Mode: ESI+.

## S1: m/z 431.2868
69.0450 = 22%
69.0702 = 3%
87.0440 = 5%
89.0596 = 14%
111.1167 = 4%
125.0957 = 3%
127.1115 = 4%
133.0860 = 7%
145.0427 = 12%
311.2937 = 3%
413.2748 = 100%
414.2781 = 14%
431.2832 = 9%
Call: Ranked ion formulas (unconfirmed): C20H39N4O6+, score 0.57. Top candidate: [M+H]+ of C20H38N4O6. If C20H39N4O6+: main product ions: 413.2748 C20H37N4O5+, 133.0860 C6H13O3+, 111.1167 C8H15+, 89.0596 C4H9O2+, 87.0440 C4H7O2+, 69.0450 C3H5N2+. tR 145 s.

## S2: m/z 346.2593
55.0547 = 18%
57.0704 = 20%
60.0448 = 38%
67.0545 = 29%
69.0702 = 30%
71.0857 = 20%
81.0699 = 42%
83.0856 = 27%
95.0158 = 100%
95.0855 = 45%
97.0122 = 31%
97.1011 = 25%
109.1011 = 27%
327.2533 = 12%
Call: Fragments with one fitting formula: 95.0855 C7H11+, 81.0699 C6H9+, 60.0448 C2H6NO+. tR 143 s.

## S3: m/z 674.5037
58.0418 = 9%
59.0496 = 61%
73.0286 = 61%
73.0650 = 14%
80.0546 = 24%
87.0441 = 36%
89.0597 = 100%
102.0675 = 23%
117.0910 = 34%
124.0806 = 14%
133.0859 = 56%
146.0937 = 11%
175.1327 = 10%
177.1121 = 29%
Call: [M+NH4]+ of C33H68O12, probably PPG (11), CC(O)COC(C)COC(C)COC(C)COC(C)COC(C)COC(C)COC(C)COC(C)COC(C)COC(C)CO. This scan alone may not settle the call. tR 145 s.
Chance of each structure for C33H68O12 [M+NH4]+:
- PPG (11), CC(O)COC(C)COC(C)COC(C)COC(C)COC(C)COC(C)COC(C)COC(C)COC(C)COC(C)CO: 0.78
- not listed: 0.22

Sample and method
MS platform: Q Exactive
Method: Kinetex 1.3 um C18
Run type: blank
Title: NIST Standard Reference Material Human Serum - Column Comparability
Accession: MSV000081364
